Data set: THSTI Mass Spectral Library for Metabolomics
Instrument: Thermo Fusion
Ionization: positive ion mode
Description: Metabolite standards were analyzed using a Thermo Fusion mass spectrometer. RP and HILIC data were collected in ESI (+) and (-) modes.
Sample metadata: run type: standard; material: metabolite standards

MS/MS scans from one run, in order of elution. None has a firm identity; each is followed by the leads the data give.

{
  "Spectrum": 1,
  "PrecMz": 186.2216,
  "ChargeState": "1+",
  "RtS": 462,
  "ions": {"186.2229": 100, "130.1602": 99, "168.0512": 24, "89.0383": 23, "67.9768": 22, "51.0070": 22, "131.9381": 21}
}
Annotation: Composition C12H28N+; not identified further. This scan alone may not settle the call.

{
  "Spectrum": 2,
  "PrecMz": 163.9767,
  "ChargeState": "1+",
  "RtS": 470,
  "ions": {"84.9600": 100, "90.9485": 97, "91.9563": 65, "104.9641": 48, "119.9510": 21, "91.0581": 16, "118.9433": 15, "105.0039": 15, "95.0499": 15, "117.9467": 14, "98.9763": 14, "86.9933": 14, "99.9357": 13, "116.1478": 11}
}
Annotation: Likely inorganic or metal-containing ion.

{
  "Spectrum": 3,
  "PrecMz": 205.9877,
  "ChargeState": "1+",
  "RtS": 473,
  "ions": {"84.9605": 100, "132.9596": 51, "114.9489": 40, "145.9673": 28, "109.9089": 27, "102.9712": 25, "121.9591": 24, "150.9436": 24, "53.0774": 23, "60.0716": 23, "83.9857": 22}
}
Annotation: Likely inorganic or metal-containing ion.
